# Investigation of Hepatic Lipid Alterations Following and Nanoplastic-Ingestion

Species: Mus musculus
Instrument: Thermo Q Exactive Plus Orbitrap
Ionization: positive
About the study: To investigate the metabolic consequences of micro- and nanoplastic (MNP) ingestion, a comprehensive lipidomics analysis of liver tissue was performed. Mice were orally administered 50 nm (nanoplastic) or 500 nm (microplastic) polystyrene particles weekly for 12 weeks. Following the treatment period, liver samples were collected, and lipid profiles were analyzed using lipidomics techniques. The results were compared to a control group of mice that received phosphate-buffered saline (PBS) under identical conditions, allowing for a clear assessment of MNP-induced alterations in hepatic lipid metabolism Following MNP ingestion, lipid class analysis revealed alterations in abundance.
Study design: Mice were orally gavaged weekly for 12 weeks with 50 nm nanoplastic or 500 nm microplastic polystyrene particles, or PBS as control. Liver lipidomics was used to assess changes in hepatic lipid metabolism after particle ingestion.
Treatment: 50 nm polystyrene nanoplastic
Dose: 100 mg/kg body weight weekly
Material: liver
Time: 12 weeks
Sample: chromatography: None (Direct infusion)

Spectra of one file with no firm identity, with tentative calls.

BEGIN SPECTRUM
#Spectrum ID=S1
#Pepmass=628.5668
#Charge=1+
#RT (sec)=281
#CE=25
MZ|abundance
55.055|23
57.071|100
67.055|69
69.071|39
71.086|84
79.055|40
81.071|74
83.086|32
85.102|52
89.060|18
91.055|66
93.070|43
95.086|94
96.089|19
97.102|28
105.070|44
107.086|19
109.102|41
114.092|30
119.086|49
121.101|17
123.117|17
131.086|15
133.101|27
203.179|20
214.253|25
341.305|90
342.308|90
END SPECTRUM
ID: Low-mass fragments fit 109.102 C8H13+, 107.086 C8H11+, 105.070 C8H9+, 97.102 C7H13+, 95.086 C7H11+, 93.070 C7H9+, 91.055 C7H7+, 89.060 C4H9O2+, 85.102 C6H13+, 83.086 C6H11+, 81.071 C6H9+, 79.055 C6H7+, 71.086 C5H11+, 69.071 C5H9+, 67.055 C5H7+, 57.071 C4H9+.

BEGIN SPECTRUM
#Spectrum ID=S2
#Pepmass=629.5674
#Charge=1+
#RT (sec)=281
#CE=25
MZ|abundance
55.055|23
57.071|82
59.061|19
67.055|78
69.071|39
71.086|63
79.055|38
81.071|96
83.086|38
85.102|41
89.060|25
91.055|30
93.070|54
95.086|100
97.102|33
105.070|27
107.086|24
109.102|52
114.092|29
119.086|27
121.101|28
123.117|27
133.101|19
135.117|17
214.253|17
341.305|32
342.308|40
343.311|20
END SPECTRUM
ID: Low-mass fragments fit 109.102 C8H13+, 107.086 C8H11+, 105.070 C8H9+, 97.102 C7H13+, 95.086 C7H11+, 93.070 C7H9+, 91.055 C7H7+, 89.060 C4H9O2+, 85.102 C6H13+, 83.086 C6H11+, 81.071 C6H9+, 79.055 C6H7+, 71.086 C5H11+, 69.071 C5H9+, 67.055 C5H7+, 59.061 C2H7N2+, 57.071 C4H9+.

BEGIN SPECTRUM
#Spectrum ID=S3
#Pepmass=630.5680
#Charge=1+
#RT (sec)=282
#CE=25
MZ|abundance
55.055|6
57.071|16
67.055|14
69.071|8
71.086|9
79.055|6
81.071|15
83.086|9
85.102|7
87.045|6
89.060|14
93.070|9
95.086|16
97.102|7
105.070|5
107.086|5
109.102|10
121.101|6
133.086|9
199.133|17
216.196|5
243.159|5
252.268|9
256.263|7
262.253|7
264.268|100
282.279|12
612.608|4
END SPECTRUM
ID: Best ion formula, uncertain: C37H76NO6+. This ion alone may not settle the call.

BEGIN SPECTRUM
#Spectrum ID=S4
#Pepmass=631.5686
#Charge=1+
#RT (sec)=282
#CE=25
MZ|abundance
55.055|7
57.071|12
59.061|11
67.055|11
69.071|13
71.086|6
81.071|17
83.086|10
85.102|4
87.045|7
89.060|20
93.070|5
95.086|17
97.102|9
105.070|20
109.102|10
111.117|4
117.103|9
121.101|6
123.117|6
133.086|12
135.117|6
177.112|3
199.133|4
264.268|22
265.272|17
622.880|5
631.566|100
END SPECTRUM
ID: Low-mass fragments fit 111.117 C8H15+, 109.102 C8H13+, 105.070 C8H9+, 97.102 C7H13+, 95.086 C7H11+, 93.070 C7H9+, 89.060 C4H9O2+, 87.045 C4H7O2+, 85.102 C6H13+, 83.086 C6H11+, 81.071 C6H9+, 71.086 C5H11+, 69.071 C5H9+, 67.055 C5H7+, 59.061 C2H7N2+.

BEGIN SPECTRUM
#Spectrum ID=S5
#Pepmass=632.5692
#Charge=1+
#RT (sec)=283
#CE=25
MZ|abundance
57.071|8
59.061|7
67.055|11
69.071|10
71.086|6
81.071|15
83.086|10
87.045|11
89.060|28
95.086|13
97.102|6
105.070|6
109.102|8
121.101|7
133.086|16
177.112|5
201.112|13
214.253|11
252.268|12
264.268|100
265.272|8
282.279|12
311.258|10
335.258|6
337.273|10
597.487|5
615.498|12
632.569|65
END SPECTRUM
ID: Low-mass fragments fit 109.102 C8H13+, 105.070 C8H9+, 97.102 C7H13+, 95.086 C7H11+, 89.060 C4H9O2+, 87.045 C4H7O2+, 83.086 C6H11+, 81.071 C6H9+, 71.086 C5H11+, 69.071 C5H9+, 67.055 C5H7+, 59.061 C2H7N2+, 57.071 C4H9+.

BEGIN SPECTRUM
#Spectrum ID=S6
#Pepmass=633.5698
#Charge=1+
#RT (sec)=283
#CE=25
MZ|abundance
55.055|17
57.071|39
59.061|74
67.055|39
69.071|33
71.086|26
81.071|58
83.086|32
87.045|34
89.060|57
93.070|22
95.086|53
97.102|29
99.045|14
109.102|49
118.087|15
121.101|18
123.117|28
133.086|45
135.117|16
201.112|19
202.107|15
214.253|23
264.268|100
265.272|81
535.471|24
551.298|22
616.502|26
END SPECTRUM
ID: Low-mass fragments fit 109.102 C8H13+, 99.045 C5H7O2+, 97.102 C7H13+, 95.086 C7H11+, 93.070 C7H9+, 89.060 C4H9O2+, 87.045 C4H7O2+, 83.086 C6H11+, 81.071 C6H9+, 71.086 C5H11+, 69.071 C5H9+, 67.055 C5H7+, 59.061 C2H7N2+.

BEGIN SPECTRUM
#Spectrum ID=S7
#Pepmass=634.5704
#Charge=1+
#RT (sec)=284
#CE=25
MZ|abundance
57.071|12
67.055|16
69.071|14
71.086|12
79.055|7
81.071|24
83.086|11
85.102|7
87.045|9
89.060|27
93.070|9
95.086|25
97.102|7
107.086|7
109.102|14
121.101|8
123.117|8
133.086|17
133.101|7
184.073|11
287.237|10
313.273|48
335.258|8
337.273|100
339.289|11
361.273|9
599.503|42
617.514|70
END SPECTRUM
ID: Low-mass fragments fit 109.102 C8H13+, 107.086 C8H11+, 97.102 C7H13+, 95.086 C7H11+, 93.070 C7H9+, 89.060 C4H9O2+, 87.045 C4H7O2+, 85.102 C6H13+, 83.086 C6H11+, 81.071 C6H9+, 79.055 C6H7+, 71.086 C5H11+, 69.071 C5H9+, 67.055 C5H7+.

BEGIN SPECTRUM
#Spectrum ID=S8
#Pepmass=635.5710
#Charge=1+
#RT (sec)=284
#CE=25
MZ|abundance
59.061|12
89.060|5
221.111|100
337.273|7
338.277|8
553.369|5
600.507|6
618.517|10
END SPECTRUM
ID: Low-mass fragments fit 89.060 C4H9O2+, 59.061 C2H7N2+.

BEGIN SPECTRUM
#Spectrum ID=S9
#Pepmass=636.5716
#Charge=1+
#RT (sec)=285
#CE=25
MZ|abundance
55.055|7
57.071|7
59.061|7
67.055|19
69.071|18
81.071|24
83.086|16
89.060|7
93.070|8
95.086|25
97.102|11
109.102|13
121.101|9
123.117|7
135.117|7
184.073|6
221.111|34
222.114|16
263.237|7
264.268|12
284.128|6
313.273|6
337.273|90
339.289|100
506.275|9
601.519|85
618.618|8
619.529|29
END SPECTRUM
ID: Low-mass fragments fit 109.102 C8H13+, 97.102 C7H13+, 95.086 C7H11+, 93.070 C7H9+, 89.060 C4H9O2+, 83.086 C6H11+, 81.071 C6H9+, 69.071 C5H9+, 67.055 C5H7+, 59.061 C2H7N2+.

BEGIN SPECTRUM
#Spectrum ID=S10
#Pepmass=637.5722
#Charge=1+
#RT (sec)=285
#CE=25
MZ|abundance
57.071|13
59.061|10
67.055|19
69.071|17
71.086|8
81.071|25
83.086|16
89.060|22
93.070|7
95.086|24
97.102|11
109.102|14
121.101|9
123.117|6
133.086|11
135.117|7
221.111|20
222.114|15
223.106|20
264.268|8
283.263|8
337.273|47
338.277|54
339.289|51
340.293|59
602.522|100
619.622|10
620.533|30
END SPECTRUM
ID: Low-mass fragments fit 109.102 C8H13+, 97.102 C7H13+, 95.086 C7H11+, 93.070 C7H9+, 89.060 C4H9O2+, 83.086 C6H11+, 81.071 C6H9+, 71.086 C5H11+, 69.071 C5H9+, 67.055 C5H7+, 59.061 C2H7N2+.

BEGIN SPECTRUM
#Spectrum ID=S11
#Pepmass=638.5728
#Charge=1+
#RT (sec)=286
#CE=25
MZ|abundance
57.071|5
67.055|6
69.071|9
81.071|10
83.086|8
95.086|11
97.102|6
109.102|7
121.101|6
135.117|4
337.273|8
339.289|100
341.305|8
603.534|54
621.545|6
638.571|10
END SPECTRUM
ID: Ion formula C39H76NO5+; adduct and structure open. This scan alone may not settle the call.

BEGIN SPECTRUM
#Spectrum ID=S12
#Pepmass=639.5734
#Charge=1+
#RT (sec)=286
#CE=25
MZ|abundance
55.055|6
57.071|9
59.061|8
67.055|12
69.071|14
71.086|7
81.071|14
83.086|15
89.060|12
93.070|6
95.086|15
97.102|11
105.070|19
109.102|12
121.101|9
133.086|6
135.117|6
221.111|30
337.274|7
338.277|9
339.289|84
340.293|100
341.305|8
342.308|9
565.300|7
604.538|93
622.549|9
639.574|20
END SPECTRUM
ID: Low-mass fragments fit 109.102 C8H13+, 105.070 C8H9+, 97.102 C7H13+, 95.086 C7H11+, 93.070 C7H9+, 89.060 C4H9O2+, 83.086 C6H11+, 81.071 C6H9+, 71.086 C5H11+, 69.071 C5H9+, 67.055 C5H7+, 59.061 C2H7N2+, 57.071 C4H9+, 55.055 C4H7+.

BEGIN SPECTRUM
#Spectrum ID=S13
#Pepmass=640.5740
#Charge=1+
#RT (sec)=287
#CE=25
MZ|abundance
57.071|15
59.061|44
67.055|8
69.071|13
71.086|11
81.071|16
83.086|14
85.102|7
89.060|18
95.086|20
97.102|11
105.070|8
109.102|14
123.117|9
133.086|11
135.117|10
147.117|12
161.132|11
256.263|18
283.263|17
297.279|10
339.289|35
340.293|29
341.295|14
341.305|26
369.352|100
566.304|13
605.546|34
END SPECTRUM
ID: Low-mass fragments fit 109.102 C8H13+, 105.070 C8H9+, 97.102 C7H13+, 95.086 C7H11+, 89.060 C4H9O2+, 85.102 C6H13+, 83.086 C6H11+, 81.071 C6H9+, 71.086 C5H11+, 69.071 C5H9+, 67.055 C5H7+, 59.061 C2H7N2+.

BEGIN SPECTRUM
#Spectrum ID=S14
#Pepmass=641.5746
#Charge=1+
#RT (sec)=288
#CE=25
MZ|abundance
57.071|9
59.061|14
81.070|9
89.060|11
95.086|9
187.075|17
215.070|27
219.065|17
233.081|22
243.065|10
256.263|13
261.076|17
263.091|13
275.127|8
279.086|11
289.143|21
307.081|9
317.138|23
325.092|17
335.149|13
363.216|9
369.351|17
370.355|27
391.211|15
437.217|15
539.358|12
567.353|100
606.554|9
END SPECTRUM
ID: Low-mass fragments fit 95.086 C7H11+, 89.060 C4H9O2+, 81.070 C6H9+, 59.061 C2H7N2+, 57.071 C4H9+.

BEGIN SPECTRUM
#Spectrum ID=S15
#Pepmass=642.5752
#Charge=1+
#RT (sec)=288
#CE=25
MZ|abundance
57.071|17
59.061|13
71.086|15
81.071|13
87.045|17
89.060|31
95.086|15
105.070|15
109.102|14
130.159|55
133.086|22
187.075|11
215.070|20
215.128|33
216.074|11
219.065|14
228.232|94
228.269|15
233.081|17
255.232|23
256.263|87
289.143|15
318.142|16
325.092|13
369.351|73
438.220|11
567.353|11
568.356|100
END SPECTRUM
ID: Low-mass fragments fit 109.102 C8H13+, 105.070 C8H9+, 95.086 C7H11+, 89.060 C4H9O2+, 87.045 C4H7O2+, 81.071 C6H9+, 71.086 C5H11+, 59.061 C2H7N2+, 57.071 C4H9+.

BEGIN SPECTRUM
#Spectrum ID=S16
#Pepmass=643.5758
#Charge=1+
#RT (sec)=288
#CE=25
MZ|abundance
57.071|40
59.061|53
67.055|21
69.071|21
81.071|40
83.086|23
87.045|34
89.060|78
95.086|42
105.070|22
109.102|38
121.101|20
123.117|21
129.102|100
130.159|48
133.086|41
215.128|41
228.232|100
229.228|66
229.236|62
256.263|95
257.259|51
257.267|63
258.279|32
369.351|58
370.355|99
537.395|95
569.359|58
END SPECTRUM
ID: Low-mass fragments fit 109.102 C8H13+, 105.070 C8H9+, 95.086 C7H11+, 89.060 C4H9O2+, 87.045 C4H7O2+, 83.086 C6H11+, 81.071 C6H9+, 69.071 C5H9+, 67.055 C5H7+, 59.061 C2H7N2+.

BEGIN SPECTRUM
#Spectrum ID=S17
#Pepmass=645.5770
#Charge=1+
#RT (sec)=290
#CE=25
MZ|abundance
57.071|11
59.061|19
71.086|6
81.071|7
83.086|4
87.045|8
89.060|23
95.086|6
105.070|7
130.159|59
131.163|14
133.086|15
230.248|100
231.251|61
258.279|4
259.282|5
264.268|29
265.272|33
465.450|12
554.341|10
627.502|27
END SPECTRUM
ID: Low-mass fragments fit 105.070 C8H9+, 95.086 C7H11+, 89.060 C4H9O2+, 87.045 C4H7O2+, 81.071 C6H9+, 71.086 C5H11+, 59.061 C2H7N2+.

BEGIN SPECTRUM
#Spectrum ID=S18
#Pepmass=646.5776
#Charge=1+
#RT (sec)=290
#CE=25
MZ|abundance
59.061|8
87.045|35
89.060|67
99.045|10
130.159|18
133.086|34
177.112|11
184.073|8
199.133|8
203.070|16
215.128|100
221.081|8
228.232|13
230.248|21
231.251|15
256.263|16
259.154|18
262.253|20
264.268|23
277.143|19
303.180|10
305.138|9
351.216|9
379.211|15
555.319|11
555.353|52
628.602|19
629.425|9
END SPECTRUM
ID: Best ion formula, uncertain: C41H76NO4+. This spectrum alone may not be enough to confirm it.

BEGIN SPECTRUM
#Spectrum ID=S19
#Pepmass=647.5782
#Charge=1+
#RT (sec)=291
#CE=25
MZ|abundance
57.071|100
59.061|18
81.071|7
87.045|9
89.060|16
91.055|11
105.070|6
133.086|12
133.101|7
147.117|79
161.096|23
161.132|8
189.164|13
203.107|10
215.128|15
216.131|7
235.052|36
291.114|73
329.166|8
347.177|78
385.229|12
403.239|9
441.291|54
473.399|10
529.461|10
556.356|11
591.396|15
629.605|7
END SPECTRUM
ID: Low-mass fragments fit 105.070 C8H9+, 91.055 C7H7+, 89.060 C4H9O2+, 87.045 C4H7O2+, 81.071 C6H9+, 59.061 C2H7N2+, 57.071 C4H9+.
